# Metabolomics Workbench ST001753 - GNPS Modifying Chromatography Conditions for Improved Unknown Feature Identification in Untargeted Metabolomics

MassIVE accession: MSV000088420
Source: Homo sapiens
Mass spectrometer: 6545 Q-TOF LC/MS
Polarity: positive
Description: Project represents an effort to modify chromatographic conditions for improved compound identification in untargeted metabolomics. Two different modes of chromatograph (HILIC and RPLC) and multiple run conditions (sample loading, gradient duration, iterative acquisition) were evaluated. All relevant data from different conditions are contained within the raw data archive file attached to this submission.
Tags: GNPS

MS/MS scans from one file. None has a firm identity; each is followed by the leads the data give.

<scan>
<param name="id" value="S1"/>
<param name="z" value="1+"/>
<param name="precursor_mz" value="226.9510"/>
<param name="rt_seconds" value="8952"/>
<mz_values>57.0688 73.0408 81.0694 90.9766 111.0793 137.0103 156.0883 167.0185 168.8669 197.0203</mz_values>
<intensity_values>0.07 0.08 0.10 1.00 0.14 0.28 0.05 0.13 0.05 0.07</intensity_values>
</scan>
No confident formula. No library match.

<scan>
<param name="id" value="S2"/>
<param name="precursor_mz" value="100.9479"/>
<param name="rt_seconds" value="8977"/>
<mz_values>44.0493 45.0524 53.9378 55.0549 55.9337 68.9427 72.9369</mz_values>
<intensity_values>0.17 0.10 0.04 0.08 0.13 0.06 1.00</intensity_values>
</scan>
Likely inorganic or metal-containing ion. Confidence 0.80.

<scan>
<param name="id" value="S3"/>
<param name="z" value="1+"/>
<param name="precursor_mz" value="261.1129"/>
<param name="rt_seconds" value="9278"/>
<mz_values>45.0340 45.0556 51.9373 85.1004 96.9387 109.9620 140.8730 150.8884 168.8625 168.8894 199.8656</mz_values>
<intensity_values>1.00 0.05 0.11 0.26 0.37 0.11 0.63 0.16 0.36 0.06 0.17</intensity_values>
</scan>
Fragments with one fitting formula: 85.1004 C6H13+, 45.0340 C2H5O+. No confident formula. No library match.

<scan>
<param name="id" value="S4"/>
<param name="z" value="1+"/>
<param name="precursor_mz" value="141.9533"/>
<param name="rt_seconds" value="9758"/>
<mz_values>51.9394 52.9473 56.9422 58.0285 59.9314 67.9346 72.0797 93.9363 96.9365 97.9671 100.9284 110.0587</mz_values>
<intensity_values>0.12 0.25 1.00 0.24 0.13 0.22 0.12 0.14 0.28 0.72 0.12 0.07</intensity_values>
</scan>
Likely inorganic or metal-containing ion. Confidence 0.80.

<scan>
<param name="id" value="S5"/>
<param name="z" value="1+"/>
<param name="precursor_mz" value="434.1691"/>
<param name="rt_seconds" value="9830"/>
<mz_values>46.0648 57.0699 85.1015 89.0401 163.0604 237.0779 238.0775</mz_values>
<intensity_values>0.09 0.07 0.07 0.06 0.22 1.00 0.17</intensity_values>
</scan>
Fragments with one fitting formula: 85.1015 C6H13+, 57.0699 C4H9+, 46.0648 C2H8N+. No confident formula. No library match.

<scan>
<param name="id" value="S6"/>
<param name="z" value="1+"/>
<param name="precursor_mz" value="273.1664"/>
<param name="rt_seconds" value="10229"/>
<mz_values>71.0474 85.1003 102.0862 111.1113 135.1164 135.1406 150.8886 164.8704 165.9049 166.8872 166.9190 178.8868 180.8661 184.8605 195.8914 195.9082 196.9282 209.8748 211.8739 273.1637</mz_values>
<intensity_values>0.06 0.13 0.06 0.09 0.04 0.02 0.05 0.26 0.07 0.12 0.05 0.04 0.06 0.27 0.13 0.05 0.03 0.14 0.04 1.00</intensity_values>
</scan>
Fragments with one fitting formula: 135.1164 C10H15+, 85.1003 C6H13+. No confident formula. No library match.

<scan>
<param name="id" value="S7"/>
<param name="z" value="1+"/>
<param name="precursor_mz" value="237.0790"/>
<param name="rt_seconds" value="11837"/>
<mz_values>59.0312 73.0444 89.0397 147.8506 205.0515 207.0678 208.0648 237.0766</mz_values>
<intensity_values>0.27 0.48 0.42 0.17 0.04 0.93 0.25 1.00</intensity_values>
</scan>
Probably not a sample metabolite as such: magnesium adduct ion, MgC9H15N3OS+. Confidence 0.54.

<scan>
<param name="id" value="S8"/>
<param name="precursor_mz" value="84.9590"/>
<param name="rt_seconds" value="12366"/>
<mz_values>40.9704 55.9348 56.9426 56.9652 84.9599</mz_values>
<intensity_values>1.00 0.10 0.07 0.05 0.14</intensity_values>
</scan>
Likely inorganic or metal-containing ion. Confidence 0.80.

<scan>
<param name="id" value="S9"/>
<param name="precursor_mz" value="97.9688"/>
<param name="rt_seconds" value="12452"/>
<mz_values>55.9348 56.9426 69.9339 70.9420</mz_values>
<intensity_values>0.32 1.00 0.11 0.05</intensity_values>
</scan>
Likely inorganic or metal-containing ion. Confidence 0.80.
